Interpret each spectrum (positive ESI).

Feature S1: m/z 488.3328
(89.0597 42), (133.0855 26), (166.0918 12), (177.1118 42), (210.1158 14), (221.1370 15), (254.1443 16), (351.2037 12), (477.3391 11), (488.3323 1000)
Fragments with one fitting formula: 133.0855 C6H13O3+, 89.0597 C4H9O2+. Commonly read as 133.0855 (polyethylene glycol unit), 89.0597 (polyethylene glycol unit), though other structures fit. Observed at 8.1 min.

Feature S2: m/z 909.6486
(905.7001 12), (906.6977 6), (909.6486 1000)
Best ion formula, uncertain: C46H94NaO15+. Another ion of the same compound would help confirm this. Observed at 8.1 min.

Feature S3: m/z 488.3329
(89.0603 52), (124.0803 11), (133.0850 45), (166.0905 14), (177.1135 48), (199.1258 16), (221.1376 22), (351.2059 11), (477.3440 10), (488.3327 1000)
Fragments with one fitting formula: 89.0603 C4H9O2+. Commonly read as 89.0603 (polyethylene glycol unit), though other structures fit. Observed at 8.1 min.

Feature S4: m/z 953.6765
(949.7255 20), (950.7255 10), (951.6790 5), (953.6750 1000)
Best ion formula, uncertain: C48H98NaO16+. Another ion of the same compound would help confirm this. Observed at 8.1 min.

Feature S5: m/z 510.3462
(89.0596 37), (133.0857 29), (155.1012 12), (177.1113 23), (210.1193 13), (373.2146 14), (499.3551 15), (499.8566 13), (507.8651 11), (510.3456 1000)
Best ion formula, uncertain: C25H54NO5P2+. A better scan would help confirm this. Observed at 8.1 min.

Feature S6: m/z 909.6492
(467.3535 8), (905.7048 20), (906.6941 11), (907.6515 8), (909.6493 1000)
Best ion formula, uncertain: C46H94NaO15+. Another ion of the same compound would help confirm this. Observed at 8.1 min.

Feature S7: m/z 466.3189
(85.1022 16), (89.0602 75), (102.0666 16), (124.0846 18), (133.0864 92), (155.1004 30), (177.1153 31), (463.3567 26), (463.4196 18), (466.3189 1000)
Fragments with one fitting formula: 133.0864 C6H13O3+, 89.0602 C4H9O2+. Commonly read as 133.0864 (polyethylene glycol unit), 89.0602 (polyethylene glycol unit), though other structures fit. Observed at 8.1 min.

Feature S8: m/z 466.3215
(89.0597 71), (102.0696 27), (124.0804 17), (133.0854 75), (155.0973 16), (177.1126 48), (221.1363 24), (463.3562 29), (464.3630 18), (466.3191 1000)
Fragments with one fitting formula: 89.0597 C4H9O2+. Commonly read as 89.0597 (polyethylene glycol unit), though other structures fit. Observed at 8.1 min.
